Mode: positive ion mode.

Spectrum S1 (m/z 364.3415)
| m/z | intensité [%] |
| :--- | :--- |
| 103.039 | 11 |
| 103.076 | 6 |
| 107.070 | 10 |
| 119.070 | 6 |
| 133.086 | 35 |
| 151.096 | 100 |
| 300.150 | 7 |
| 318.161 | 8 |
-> Fragments with one fitting formula: 133.086 C6H13O3+, 119.070 C5H11O3+, 107.070 C4H11O3+, 103.076 C5H11O2+, 103.039 C4H7O3+. RT = 6.3 min

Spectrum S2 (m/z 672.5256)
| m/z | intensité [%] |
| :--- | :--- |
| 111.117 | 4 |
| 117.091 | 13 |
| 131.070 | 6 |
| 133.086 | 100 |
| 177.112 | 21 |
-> Fragments with one fitting formula: 133.086 C6H13O3+, 131.070 C6H11O3+, 117.091 C6H13O2+. RT = 6.3 min

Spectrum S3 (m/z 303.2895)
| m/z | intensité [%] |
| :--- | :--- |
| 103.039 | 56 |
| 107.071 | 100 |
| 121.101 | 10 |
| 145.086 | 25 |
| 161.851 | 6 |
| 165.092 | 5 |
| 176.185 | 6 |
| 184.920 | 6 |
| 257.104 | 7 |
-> Fragments with one fitting formula: 107.071 C4H11O3+, 103.039 C4H7O3+. RT = 6.3 min

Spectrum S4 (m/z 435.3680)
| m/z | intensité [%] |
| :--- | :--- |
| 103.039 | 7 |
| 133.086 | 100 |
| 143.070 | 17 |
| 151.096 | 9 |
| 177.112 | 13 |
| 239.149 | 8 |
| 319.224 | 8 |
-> Fragments with one fitting formula: 143.070 C7H11O3+, 133.086 C6H13O3+, 103.039 C4H7O3+. RT = 6.3 min

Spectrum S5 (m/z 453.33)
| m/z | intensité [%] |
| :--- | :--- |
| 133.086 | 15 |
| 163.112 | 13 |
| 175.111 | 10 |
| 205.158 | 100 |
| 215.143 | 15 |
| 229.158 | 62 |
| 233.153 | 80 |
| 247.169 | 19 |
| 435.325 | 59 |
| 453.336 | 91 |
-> Fragments with one fitting formula: 133.086 C6H13O3+. RT = 6.3 min

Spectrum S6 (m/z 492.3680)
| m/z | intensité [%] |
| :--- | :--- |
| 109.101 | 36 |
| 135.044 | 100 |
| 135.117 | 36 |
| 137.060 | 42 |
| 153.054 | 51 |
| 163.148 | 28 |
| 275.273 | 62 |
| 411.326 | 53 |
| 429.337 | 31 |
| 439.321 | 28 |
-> Fragments with one fitting formula: 163.148 C12H19+, 153.054 C8H9O3+, 135.117 C10H15+, 109.101 C8H13+. RT = 6.4 min

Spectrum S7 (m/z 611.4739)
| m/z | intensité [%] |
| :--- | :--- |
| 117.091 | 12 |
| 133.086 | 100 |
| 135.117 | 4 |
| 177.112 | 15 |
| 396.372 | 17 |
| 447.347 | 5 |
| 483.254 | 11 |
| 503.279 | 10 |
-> Fragments with one fitting formula: 133.086 C6H13O3+, 117.091 C6H13O2+. RT = 6.4 min

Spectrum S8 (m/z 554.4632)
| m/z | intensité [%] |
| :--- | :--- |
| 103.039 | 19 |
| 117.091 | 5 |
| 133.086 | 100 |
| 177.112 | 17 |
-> Fragments with one fitting formula: 133.086 C6H13O3+, 117.091 C6H13O2+, 103.039 C4H7O3+. RT = 6.4 min

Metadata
The study covers: Homo sapiens, Felis catus
Acquired on: qExactive
Method: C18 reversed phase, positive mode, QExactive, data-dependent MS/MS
Extract: 70% methanol swab extract
Dataset: Fermentation Festival Samples GNPS
